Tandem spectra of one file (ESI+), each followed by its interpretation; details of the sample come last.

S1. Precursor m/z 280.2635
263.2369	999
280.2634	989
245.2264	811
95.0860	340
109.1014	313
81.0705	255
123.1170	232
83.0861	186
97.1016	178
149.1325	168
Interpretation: Likely the lipid FA 18:2 amide (C18H33NO, [M+H]+). Elutes at 1250 s.
Peak formulas, by exact mass: m/z 81.0705 C6H9+; m/z 83.0861 C6H11+; m/z 95.0860 C7H11+; m/z 97.1016 C7H13+; m/z 109.1014 C8H13+; m/z 123.1170 C9H15+; m/z 149.1325 C11H17+; m/z 245.2264 C18H29+; m/z 263.2369 C18H31O+; m/z 280.2634 precursor

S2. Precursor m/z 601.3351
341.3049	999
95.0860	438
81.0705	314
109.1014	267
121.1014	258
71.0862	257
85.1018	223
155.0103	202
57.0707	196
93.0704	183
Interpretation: A weak lead: LPI 18:0, C27H53O12P, [M+H]+. Elutes at 1253 s.
Peak formulas, by exact mass: m/z 57.0707 C4H9+; m/z 71.0862 C5H11+; m/z 81.0705 C6H9+; m/z 85.1018 C6H13+; m/z 93.0704 C7H9+; m/z 95.0860 C7H11+; m/z 109.1014 C8H13+; m/z 121.1014 C9H13+; m/z 155.0103 C3H8O5P+; m/z 341.3049 C21H41O3+

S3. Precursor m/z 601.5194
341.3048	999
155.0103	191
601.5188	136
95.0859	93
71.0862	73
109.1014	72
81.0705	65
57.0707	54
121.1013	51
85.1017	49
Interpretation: Best ion formula, uncertain: C39H69O4+. Elutes at 1254 s.
Peak formulas, by exact mass: m/z 57.0707 C4H9+; m/z 71.0862 C5H11+; m/z 81.0705 C6H9+; m/z 85.1017 C6H13+; m/z 95.0859 C7H11+; m/z 109.1014 C8H13+; m/z 121.1013 C9H13+; m/z 341.3048 C21H41O3+; m/z 601.5188 precursor

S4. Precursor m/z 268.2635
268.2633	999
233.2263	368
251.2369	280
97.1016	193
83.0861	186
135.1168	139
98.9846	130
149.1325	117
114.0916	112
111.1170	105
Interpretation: A weak lead: FA 17:1 amide, C17H33NO, [M+H]+. Elutes at 1256 s.
Peak formulas, by exact mass: m/z 83.0861 C6H11+; m/z 97.1016 C7H13+; m/z 111.1170 C8H15+; m/z 114.0916 C6H12NO+; m/z 135.1168 C10H15+; m/z 233.2263 C17H29+; m/z 251.2369 C17H31O+; m/z 268.2633 precursor

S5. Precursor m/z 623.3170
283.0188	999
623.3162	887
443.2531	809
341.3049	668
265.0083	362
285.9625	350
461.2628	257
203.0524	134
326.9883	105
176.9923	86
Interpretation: Likely the lipid LPI 18:0 (C27H53O12P, [M+Na]+). Elutes at 1256 s.
Peak formulas, by exact mass: m/z 176.9923 C3H7NaO5P+; m/z 203.0524 C6H12NaO6+; m/z 265.0083 C6H11NaO8P+; m/z 283.0188 C6H13NaO9P+; m/z 341.3049 C21H41O3+; m/z 443.2531 C21H41NaO6P+; m/z 461.2628 C21H43NaO7P+; m/z 623.3162 precursor

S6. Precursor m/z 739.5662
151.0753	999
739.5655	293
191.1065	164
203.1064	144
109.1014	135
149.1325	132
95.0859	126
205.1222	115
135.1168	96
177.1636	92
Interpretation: Ranked ion formulas (unconfirmed): C50H75O4+, score 0.47. Small ions: 149.1325 C11H17+, 135.1168 C10H15+, 109.1014 C8H13+, 95.0859 C7H11+. Elutes at 1257 s.

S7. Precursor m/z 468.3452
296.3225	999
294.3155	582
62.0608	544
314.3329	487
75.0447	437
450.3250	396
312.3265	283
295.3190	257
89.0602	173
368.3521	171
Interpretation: Best ion formula, uncertain: C23H51NO6P+. Elutes at 1257 s.
Peak formulas, by exact mass: m/z 62.0608 C2H8NO+; m/z 75.0447 C3H7O2+; m/z 294.3155 C20H40N+; m/z 312.3265 C20H42NO+; m/z 368.3521 C23H46NO2+

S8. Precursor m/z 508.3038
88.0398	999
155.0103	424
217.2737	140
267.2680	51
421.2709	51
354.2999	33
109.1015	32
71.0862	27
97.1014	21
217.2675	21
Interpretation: Best ion formula, uncertain: C24H47NO8P+. Class: Glycerophospholipids. Elutes at 1257 s.
Peak formulas, by exact mass: m/z 88.0398 C3H6NO2+; m/z 155.0103 C3H8O5P+; m/z 267.2680 C18H35O+; m/z 421.2709 C21H42O6P+

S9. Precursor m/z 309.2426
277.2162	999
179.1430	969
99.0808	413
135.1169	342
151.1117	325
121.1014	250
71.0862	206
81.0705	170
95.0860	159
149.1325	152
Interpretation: A weak lead: FA 18:3;O methyl ester, C19H32O3, [M+H]+. Elutes at 1257 s.
Peak formulas, by exact mass: m/z 71.0862 C5H11+; m/z 81.0705 C6H9+; m/z 95.0860 C7H11+; m/z 99.0808 C6H11O+; m/z 121.1014 C9H13+; m/z 135.1169 C10H15+; m/z 149.1325 C11H17+; m/z 151.1117 C10H15O+; m/z 179.1430 C12H19O+; m/z 277.2162 C18H29O2+

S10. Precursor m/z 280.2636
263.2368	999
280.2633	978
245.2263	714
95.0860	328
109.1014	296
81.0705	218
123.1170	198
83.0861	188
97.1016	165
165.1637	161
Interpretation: Likely the lipid FA 18:2 amide (C18H33NO, [M+H]+). Elutes at 1259 s.
Peak formulas, by exact mass: m/z 81.0705 C6H9+; m/z 83.0861 C6H11+; m/z 95.0860 C7H11+; m/z 97.1016 C7H13+; m/z 109.1014 C8H13+; m/z 123.1170 C9H15+; m/z 165.1637 C12H21+; m/z 245.2263 C18H29+; m/z 263.2368 C18H31O+; m/z 280.2633 precursor

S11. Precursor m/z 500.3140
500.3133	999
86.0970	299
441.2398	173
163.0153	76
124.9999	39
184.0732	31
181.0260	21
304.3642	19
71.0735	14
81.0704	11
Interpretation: A weak lead: LPC 18:3, C26H48NO7P, [M+H-H2O]+. Elutes at 1260 s.
Peak formulas, by exact mass: m/z 86.0970 C5H12N+; m/z 124.9999 C2H6O4P+; m/z 163.0153 C5H8O4P+; m/z 181.0260 C5H10O5P+; m/z 184.0732 C5H15NO4P+; m/z 441.2398 C23H38O6P+; m/z 500.3133 precursor

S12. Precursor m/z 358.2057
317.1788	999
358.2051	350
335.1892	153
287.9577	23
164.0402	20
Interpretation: Ranked ion formulas (unconfirmed): C18H32NO4S+, score 0.10. Elutes at 1260 s.

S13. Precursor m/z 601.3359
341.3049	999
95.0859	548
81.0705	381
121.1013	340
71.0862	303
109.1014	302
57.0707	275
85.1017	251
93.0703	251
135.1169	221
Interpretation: A weak lead: LPI 18:0, C27H53O12P, [M+H]+. Elutes at 1262 s.
Peak formulas, by exact mass: m/z 57.0707 C4H9+; m/z 71.0862 C5H11+; m/z 81.0705 C6H9+; m/z 85.1017 C6H13+; m/z 93.0703 C7H9+; m/z 95.0859 C7H11+; m/z 109.1014 C8H13+; m/z 121.1013 C9H13+; m/z 135.1169 C10H15+; m/z 341.3049 C21H41O3+

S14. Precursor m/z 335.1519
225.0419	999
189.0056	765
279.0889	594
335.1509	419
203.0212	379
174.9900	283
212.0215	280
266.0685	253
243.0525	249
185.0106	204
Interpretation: Mass differences fit C4H8 to 279.0889. Elutes at 1262 s.

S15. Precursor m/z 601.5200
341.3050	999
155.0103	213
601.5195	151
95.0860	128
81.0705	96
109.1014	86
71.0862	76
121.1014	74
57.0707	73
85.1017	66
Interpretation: Best ion formula, uncertain: C39H69O4+. Elutes at 1263 s.
Peak formulas, by exact mass: m/z 57.0707 C4H9+; m/z 71.0862 C5H11+; m/z 81.0705 C6H9+; m/z 85.1017 C6H13+; m/z 95.0860 C7H11+; m/z 109.1014 C8H13+; m/z 121.1014 C9H13+; m/z 341.3050 C21H41O3+; m/z 601.5195 precursor

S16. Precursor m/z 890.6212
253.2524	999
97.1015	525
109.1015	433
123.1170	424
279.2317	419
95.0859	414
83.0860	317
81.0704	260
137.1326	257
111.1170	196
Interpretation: Small ions: 137.1326 C10H17+, 123.1170 C9H15+, 111.1170 C8H15+, 109.1015 C8H13+, 97.1015 C7H13+, 95.0859 C7H11+, 83.0860 C6H11+, 81.0704 C6H9+. Elutes at 1263 s.

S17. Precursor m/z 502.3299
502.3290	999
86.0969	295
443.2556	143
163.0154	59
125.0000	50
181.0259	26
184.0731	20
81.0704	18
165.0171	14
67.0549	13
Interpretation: Best ion formula, uncertain: C26H49NO6P+. Class: Glycerophospholipids. Elutes at 1263 s.
Peak formulas, by exact mass: m/z 67.0549 C5H7+; m/z 81.0704 C6H9+; m/z 86.0969 C5H12N+; m/z 125.0000 C2H6O4P+; m/z 163.0154 C5H8O4P+; m/z 181.0259 C5H10O5P+; m/z 184.0731 C5H15NO4P+; m/z 443.2556 C23H40O6P+; m/z 502.3290 precursor

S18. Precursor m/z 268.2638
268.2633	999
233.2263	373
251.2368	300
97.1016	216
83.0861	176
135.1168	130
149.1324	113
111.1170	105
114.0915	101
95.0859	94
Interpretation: A weak lead: FA 17:1 amide, C17H33NO, [M+H]+. Elutes at 1264 s.
Peak formulas, by exact mass: m/z 83.0861 C6H11+; m/z 95.0859 C7H11+; m/z 97.1016 C7H13+; m/z 111.1170 C8H15+; m/z 114.0915 C6H12NO+; m/z 135.1168 C10H15+; m/z 233.2263 C17H29+; m/z 251.2368 C17H31O+; m/z 268.2633 precursor

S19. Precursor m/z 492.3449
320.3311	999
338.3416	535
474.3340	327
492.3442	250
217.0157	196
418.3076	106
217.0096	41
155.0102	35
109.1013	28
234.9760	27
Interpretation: Likely the lipid LPE O-20:2 (C25H50NO6P, [M+H]+). Elutes at 1265 s.
Peak formulas, by exact mass: m/z 320.3311 C22H42N+; m/z 338.3416 C22H44NO+; m/z 418.3076 C22H45NO4P+; m/z 474.3340 C25H49NO5P+; m/z 492.3442 precursor

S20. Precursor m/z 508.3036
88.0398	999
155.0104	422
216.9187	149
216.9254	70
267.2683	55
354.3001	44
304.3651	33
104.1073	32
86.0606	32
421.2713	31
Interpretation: Best ion formula, uncertain: C24H47NO8P+. Class: Glycerophospholipids. Elutes at 1266 s.
Peak formulas, by exact mass: m/z 88.0398 C3H6NO2+; m/z 155.0104 C3H8O5P+; m/z 267.2683 C18H35O+; m/z 354.3001 C21H40NO3+

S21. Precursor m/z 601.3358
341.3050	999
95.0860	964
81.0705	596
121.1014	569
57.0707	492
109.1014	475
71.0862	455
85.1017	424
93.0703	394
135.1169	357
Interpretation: Likely the lipid LPI 18:0 (C27H53O12P, [M+H]+). Elutes at 1270 s.
Peak formulas, by exact mass: m/z 57.0707 C4H9+; m/z 71.0862 C5H11+; m/z 81.0705 C6H9+; m/z 85.1017 C6H13+; m/z 93.0703 C7H9+; m/z 95.0860 C7H11+; m/z 109.1014 C8H13+; m/z 121.1014 C9H13+; m/z 135.1169 C10H15+; m/z 341.3050 C21H41O3+

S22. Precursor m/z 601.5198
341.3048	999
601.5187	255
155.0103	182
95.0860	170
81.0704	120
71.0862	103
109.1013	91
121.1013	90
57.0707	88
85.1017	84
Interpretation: Best ion formula, uncertain: C39H69O4+. Elutes at 1271 s.
Peak formulas, by exact mass: m/z 57.0707 C4H9+; m/z 71.0862 C5H11+; m/z 81.0704 C6H9+; m/z 85.1017 C6H13+; m/z 95.0860 C7H11+; m/z 109.1013 C8H13+; m/z 121.1013 C9H13+; m/z 341.3048 C21H41O3+; m/z 601.5187 precursor

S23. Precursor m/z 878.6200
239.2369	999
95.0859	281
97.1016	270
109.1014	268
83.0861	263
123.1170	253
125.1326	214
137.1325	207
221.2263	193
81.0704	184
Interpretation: Small ions: 137.1325 C10H17+, 125.1326 C9H17+, 123.1170 C9H15+, 109.1014 C8H13+, 97.1016 C7H13+, 95.0859 C7H11+, 83.0861 C6H11+, 81.0704 C6H9+. Elutes at 1273 s.

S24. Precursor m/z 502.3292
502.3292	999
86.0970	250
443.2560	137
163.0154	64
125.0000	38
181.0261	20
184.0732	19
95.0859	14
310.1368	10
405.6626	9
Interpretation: Best ion formula, uncertain: C26H49NO6P+. Class: Glycerophospholipids. Elutes at 1274 s.
Peak formulas, by exact mass: m/z 86.0970 C5H12N+; m/z 95.0859 C7H11+; m/z 125.0000 C2H6O4P+; m/z 163.0154 C5H8O4P+; m/z 181.0261 C5H10O5P+; m/z 184.0732 C5H15NO4P+; m/z 443.2560 C23H40O6P+; m/z 502.3292 precursor

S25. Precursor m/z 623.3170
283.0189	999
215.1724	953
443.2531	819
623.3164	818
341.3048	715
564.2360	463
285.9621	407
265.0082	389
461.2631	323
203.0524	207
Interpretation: A weak lead: LPI 18:0, C27H53O12P, [M+Na]+. Elutes at 1274 s.
Peak formulas, by exact mass: m/z 203.0524 C6H12NaO6+; m/z 265.0082 C6H11NaO8P+; m/z 283.0189 C6H13NaO9P+; m/z 341.3048 C21H41O3+; m/z 443.2531 C21H41NaO6P+; m/z 461.2631 C21H43NaO7P+; m/z 623.3164 precursor

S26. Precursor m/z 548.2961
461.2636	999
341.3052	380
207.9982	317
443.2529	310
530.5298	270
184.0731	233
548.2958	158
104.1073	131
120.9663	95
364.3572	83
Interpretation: Likely the lipid LPS 18:0 (C24H48NO9P, [M+Na]+). Elutes at 1274 s.
Peak formulas, by exact mass: m/z 104.1073 C5H14NO+; m/z 207.9982 C3H8NNaO6P+; m/z 341.3052 C21H41O3+; m/z 364.3572 C22H47NNaO+; m/z 443.2529 C21H41NaO6P+; m/z 461.2636 C21H43NaO7P+; m/z 548.2958 precursor

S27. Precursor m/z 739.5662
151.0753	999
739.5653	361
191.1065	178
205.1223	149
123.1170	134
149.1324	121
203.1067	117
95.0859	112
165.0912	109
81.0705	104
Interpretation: Ranked ion formulas (unconfirmed): C50H75O4+, score 0.40. Small ions: 149.1324 C11H17+, 123.1170 C9H15+, 95.0859 C7H11+, 81.0705 C6H9+. Elutes at 1274 s.

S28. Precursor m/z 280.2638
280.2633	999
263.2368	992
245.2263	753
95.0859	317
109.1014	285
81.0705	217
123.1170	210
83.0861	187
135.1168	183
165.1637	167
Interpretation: Likely the lipid FA 18:2 amide (C18H33NO, [M+H]+). Elutes at 1276 s.
Peak formulas, by exact mass: m/z 81.0705 C6H9+; m/z 83.0861 C6H11+; m/z 95.0859 C7H11+; m/z 109.1014 C8H13+; m/z 123.1170 C9H15+; m/z 135.1168 C10H15+; m/z 165.1637 C12H21+; m/z 245.2263 C18H29+; m/z 263.2368 C18H31O+; m/z 280.2633 precursor

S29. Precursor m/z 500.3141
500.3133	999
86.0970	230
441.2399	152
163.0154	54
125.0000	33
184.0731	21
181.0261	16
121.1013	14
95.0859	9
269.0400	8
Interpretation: A weak lead: LPC 18:3, C26H48NO7P, [M+H-H2O]+. Elutes at 1277 s.
Peak formulas, by exact mass: m/z 86.0970 C5H12N+; m/z 95.0859 C7H11+; m/z 121.1013 C9H13+; m/z 125.0000 C2H6O4P+; m/z 163.0154 C5H8O4P+; m/z 181.0261 C5H10O5P+; m/z 184.0731 C5H15NO4P+; m/z 441.2399 C23H38O6P+; m/z 500.3133 precursor

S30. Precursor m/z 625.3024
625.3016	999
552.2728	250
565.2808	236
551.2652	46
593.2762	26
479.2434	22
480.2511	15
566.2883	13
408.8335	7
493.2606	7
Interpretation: Likely formula C36H40N4O6 ([M+H]+, ion C36H41N4O6+). Class: Tetrapyrroles and derivatives. Elutes at 1281 s.
Candidates for C36H40N4O6 [M+H]+, with the chance of each: COC(=O)CCC1=C(C)c2cc3[nH]c(cc3C)cc3[nH]c(cc4nc(cc1n2)C(CCC(=O)OC)=C4C)c(CCC(=O)OC)c3C 10%; COC(=O)CCC1=C(C)c2cc3[nH]c(cc4[nH]c(cc5nc(cc1n2)C(CCC(=O)OC)=C5C)c(=C(C)O)c4C)c(=C(C)O)c3C 3%; none of these 87%
Peak formulas, by exact mass: m/z 480.2511 C27H34N3O5+; m/z 551.2652 C33H35N4O4+; m/z 552.2728 C35H38NO5+; m/z 565.2808 C34H37N4O4+; m/z 593.2762 C35H37N4O5+; m/z 625.3016 precursor

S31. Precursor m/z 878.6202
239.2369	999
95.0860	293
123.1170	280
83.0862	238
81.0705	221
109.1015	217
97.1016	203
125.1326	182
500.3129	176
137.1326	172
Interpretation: Small ions: 137.1326 C10H17+, 125.1326 C9H17+, 123.1170 C9H15+, 109.1015 C8H13+, 97.1016 C7H13+, 95.0860 C7H11+, 83.0862 C6H11+, 81.0705 C6H9+. Elutes at 1282 s.

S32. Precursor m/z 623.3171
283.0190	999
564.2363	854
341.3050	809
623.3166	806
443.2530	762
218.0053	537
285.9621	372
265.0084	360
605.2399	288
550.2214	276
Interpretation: Likely the lipid LPI 18:0 (C27H53O12P, [M+Na]+). Elutes at 1282 s.
Peak formulas, by exact mass: m/z 218.0053 C7H6O8+•; m/z 265.0084 C6H11NaO8P+; m/z 283.0190 C6H13NaO9P+; m/z 341.3050 C21H41O3+; m/z 443.2530 C21H41NaO6P+; m/z 623.3166 precursor

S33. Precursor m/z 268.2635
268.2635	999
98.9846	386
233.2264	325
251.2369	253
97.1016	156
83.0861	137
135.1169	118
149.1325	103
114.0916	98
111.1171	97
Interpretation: Composition C17H34NO+; not identified further. Elutes at 1283 s.
Peak formulas, by exact mass: m/z 83.0861 C6H11+; m/z 97.1016 C7H13+; m/z 111.1171 C8H15+; m/z 114.0916 C6H12NO+; m/z 135.1169 C10H15+; m/z 233.2264 C17H29+; m/z 251.2369 C17H31O+; m/z 268.2635 precursor

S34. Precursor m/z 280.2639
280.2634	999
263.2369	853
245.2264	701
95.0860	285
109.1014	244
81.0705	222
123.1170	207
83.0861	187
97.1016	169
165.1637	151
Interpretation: Likely the lipid FA 18:2 amide (C18H33NO, [M+H]+). Elutes at 1285 s.
Peak formulas, by exact mass: m/z 81.0705 C6H9+; m/z 83.0861 C6H11+; m/z 95.0860 C7H11+; m/z 97.1016 C7H13+; m/z 109.1014 C8H13+; m/z 123.1170 C9H15+; m/z 165.1637 C12H21+; m/z 245.2264 C18H29+; m/z 263.2369 C18H31O+; m/z 280.2634 precursor

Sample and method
Source: Euploea core
MS platform: Q Exactive
Study design: Untargeted metabolomics of a gut segment (midgut, MG1) from the butterfly Euploea core.
Data set: Euploeacore ECMG1gutsegment untargeted mzxml
